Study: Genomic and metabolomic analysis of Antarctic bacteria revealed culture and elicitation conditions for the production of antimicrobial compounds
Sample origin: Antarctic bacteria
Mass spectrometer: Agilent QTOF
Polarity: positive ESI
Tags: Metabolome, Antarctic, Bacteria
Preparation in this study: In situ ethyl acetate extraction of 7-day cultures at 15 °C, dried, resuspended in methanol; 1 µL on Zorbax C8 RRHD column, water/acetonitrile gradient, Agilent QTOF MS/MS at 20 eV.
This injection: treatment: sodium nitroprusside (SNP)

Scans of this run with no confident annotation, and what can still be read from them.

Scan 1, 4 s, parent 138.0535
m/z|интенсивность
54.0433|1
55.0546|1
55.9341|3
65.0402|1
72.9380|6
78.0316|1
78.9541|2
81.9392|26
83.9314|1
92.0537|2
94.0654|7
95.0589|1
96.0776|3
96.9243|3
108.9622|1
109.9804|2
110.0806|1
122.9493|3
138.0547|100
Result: Composition C7H8NO2+; not identified further. This scan alone may not settle the call.

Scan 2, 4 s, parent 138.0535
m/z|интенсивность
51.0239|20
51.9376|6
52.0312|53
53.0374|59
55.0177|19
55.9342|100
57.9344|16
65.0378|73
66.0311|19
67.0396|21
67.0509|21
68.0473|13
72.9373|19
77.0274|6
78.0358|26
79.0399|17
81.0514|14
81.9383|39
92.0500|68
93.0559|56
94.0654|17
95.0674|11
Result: Composition C7H8NO2+; not identified further. Class: Pyridines and derivatives. This scan alone may not settle the call. Estimated probability 0.98.
Peak assignments: 51.0239 C4H3+ (loss of C3H5NO2); 53.0374 C4H5+ (loss of C3H3NO2); 55.0177 C3H3O+ (loss of C4H5NO); 65.0378 C5H5+ (loss of C2H3NO2); 92.0500 C6H6N+ (loss of CH2O2); 94.0654 C6H8N+ (loss of CO2)

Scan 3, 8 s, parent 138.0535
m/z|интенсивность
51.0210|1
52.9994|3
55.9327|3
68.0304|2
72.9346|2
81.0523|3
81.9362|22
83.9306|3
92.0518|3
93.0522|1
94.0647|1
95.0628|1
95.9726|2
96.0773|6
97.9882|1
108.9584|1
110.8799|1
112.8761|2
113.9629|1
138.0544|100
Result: Best ion formula, uncertain: C7H8NO2+.

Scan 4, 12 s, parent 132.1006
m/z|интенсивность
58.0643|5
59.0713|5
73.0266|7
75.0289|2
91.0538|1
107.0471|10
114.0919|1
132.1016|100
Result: Ion C6H14NO2+, likely [M+H]+ of C6H13NO2; structure open. Estimated probability 0.83.
Peak assignments: 58.0643 C3H8N+ (loss of C3H6O2); 73.0266 C3H5O2+ (loss of C3H9N); 114.0919 C6H12NO+ (loss of H2O); 132.1016 precursor

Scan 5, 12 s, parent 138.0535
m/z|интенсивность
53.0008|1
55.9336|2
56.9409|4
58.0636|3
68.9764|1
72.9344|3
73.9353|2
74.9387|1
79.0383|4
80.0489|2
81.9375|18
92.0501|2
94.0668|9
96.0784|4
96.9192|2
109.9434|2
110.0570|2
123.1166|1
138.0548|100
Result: Composition C7H8NO2+; not identified further. This scan alone may not settle the call.

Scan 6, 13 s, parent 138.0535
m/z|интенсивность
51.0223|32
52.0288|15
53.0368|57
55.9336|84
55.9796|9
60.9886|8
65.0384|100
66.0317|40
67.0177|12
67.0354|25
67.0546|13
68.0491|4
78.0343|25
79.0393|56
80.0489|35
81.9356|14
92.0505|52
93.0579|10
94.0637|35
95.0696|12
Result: [M]+ of C7H8NO2; best candidate, uncertain: Trigonelline, C[n+]1cccc(C(=O)[O-])c1. Class: Pyridines and derivatives. This scan alone may not settle the call. Estimated probability 0.53.
Peak assignments: 51.0223 C4H3+ (loss of C3H5NO2); 53.0368 C4H5+ (loss of C3H3NO2); 65.0384 C5H5+ (loss of C2H3NO2); 67.0177 C4H3O+ (loss of C3H5NO); 67.0546 C5H7+ (loss of C2HNO2); 78.0343 C5H4N+ (loss of C2H4O2); 80.0489 C5H6N+ (loss of C2H2O2); 92.0505 C6H6N+ (loss of CH2O2); 94.0637 C6H8N+ (loss of CO2)
Ranked candidates: 0.53 Trigonelline, C[n+]1cccc(C(=O)[O-])c1 as [M]+; 0.07 Homarine, C[n+]1ccccc1C(=O)[O-] as [M+H]+; 0.40 other

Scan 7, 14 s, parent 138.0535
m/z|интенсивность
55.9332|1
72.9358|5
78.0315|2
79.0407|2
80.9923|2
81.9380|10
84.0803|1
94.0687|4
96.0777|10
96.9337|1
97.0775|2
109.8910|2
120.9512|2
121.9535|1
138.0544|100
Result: Best ion formula, uncertain: C7H8NO2+.

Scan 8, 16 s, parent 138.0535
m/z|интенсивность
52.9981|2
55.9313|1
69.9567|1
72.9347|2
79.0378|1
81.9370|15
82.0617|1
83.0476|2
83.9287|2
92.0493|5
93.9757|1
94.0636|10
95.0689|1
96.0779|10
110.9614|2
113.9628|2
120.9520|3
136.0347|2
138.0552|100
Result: Composition C7H8NO2+; not identified further. This scan alone may not settle the call.

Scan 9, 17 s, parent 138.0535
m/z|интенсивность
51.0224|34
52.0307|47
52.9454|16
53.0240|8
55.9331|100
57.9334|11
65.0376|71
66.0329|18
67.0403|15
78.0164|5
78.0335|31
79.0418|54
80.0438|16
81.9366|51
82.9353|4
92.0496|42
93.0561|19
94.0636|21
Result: Composition C7H8NO2+; not identified further. Class: Pyridines and derivatives. Estimated probability 1.00.
Peak assignments: 51.0224 C4H3+ (loss of C3H5NO2); 65.0376 C5H5+ (loss of C2H3NO2); 66.0329 C4H4N+ (loss of C3H4O2); 78.0335 C5H4N+ (loss of C2H4O2); 92.0496 C6H6N+ (loss of CH2O2); 94.0636 C6H8N+ (loss of CO2)

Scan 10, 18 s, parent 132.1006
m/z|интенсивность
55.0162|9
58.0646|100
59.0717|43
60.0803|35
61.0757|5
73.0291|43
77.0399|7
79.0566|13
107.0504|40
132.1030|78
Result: Small ions: 73.0291 C3H5O2+, 60.0803 C3H10N+, 58.0646 C3H8N+. Ranked ion formulas (unconfirmed): C6H14NO2+ (68% of fragment height). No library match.

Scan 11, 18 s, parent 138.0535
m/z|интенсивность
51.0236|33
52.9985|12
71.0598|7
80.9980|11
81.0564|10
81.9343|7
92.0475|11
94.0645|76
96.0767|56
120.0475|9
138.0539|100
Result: Best ion formula, uncertain: C7H8NO2+. This scan alone may not settle the call. Estimated probability 0.89.
Peak assignments: 51.0236 C4H3+ (loss of C3H5NO2); 80.9980 C4HO2+ (loss of C3H7N); 92.0475 C6H6N+ (loss of CH2O2); 94.0645 C6H8N+ (loss of CO2); 138.0539 precursor

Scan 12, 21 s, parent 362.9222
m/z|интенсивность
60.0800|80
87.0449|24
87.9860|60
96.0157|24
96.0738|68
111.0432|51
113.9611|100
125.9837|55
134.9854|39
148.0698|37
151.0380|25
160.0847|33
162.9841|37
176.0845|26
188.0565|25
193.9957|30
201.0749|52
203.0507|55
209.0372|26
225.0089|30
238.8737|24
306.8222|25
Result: Small ions: 87.0449 C4H7O2+, 60.0800 C3H10N+. No formula scored well. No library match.

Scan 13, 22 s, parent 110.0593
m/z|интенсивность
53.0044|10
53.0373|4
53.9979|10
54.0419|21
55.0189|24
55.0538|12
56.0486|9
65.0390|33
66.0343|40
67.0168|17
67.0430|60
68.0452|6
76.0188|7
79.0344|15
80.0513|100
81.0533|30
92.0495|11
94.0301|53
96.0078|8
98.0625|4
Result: Composition C6H8NO+; not identified further. This scan alone may not settle the call.

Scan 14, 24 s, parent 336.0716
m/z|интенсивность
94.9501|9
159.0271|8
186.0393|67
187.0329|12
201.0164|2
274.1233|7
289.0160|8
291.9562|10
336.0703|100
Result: Ranked ion formulas (unconfirmed): C15H14NO8+ (55% of fragment height). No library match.

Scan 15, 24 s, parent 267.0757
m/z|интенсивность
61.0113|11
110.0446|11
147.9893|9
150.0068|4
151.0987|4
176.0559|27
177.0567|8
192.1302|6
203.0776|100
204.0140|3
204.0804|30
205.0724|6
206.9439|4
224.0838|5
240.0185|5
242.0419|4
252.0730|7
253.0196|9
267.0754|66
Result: Best ion formula, uncertain: C10H16N2NaO3S+. This scan alone may not settle the call. Estimated probability 0.69.
Peak assignments: 61.0113 C2H5S+; 203.0776 C9H12N2NaO2+ (loss of CH4OS); 267.0754 precursor
Ranked candidates for C10H16N2O3S [M+Na]+: 0.26 Cyclo(L-Pro-OMet), C[S+]([O-])CCC1NC(=O)C2CCCN2C1=O; 0.74 other
